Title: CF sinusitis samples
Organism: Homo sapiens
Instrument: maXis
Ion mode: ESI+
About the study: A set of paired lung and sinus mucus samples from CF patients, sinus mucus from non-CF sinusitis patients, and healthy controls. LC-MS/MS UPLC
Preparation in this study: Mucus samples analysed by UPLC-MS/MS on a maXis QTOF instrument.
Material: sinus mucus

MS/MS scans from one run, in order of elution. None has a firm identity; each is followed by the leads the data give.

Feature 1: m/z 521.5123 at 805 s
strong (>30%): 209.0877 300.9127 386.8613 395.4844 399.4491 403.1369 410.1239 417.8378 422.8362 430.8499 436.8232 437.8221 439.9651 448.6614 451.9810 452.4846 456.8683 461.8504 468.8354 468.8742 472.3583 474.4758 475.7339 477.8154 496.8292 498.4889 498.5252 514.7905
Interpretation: Reads as inorganic or metal-containing ion. (p = 0.65)

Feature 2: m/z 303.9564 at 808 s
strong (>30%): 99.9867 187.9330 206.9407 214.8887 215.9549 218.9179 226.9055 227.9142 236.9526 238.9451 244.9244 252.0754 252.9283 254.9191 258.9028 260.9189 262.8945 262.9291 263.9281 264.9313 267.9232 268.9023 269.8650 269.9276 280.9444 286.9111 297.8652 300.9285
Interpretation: Reads as inorganic or metal-containing ion. (p = 0.65)

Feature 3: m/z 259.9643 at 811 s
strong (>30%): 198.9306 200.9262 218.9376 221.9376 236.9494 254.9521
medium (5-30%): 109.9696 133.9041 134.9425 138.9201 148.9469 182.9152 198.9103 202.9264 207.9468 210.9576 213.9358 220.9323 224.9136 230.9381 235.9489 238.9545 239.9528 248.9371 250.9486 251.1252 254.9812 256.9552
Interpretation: Reads as inorganic or metal-containing ion. (p = 0.65)

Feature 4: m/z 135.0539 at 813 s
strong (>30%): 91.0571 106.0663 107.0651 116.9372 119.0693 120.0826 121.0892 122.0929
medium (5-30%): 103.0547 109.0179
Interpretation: No confident match or formula.

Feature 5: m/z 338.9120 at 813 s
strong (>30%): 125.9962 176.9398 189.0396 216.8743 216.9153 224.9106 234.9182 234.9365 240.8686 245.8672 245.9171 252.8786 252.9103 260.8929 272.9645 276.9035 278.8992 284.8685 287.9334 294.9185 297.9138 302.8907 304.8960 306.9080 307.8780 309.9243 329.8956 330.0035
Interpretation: Reads as inorganic or metal-containing ion. (p = 0.65)

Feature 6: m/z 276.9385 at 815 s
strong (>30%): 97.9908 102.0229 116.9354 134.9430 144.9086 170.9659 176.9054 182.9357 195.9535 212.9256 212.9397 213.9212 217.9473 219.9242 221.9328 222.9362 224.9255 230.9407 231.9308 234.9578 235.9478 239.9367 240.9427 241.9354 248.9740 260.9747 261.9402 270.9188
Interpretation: Reads as inorganic or metal-containing ion. (p = 0.65)

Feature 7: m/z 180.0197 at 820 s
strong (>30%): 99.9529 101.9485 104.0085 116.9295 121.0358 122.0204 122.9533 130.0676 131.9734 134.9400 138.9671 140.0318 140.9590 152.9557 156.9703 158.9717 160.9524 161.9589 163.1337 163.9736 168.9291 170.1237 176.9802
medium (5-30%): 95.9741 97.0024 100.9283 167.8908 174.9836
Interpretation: Reads as inorganic or metal-containing ion. (p = 0.65)

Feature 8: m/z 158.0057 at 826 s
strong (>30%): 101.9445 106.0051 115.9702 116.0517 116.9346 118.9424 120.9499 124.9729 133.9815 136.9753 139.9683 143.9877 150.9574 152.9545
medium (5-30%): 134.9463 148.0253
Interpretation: Reads as inorganic or metal-containing ion. (p = 0.65)

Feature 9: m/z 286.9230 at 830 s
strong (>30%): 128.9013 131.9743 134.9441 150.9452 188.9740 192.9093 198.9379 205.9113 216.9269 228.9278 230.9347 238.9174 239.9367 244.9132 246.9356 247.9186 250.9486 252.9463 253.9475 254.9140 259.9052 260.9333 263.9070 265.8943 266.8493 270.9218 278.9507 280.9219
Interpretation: Reads as inorganic or metal-containing ion. (p = 0.65)

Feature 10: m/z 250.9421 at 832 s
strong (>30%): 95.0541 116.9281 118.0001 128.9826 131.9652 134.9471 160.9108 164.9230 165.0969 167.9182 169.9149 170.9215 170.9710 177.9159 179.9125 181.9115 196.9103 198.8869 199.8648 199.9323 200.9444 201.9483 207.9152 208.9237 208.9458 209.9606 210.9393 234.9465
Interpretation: Reads as inorganic or metal-containing ion. (p = 0.65)

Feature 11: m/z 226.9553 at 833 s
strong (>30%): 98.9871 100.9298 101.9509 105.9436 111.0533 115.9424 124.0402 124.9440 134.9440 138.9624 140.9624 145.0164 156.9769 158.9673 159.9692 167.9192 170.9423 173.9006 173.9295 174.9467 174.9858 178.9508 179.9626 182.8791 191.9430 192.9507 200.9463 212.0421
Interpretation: Reads as inorganic or metal-containing ion. (p = 0.65)

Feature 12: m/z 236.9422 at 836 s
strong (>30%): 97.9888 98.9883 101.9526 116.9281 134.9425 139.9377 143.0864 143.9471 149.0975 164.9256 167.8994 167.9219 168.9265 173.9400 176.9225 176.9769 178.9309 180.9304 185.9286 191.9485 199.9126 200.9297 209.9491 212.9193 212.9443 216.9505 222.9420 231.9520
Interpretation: Reads as inorganic or metal-containing ion. (p = 0.65)

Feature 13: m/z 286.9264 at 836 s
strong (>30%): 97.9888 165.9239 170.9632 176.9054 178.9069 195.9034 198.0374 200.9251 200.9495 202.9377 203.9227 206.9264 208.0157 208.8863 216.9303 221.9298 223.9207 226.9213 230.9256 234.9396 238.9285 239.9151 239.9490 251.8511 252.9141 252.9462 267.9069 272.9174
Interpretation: Reads as inorganic or metal-containing ion. (p = 0.65)

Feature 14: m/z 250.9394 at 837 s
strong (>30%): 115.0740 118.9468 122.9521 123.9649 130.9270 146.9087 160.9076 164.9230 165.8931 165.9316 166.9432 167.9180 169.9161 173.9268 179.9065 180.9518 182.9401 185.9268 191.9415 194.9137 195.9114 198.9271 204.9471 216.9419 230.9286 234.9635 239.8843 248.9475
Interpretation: Reads as inorganic or metal-containing ion. (p = 0.65)
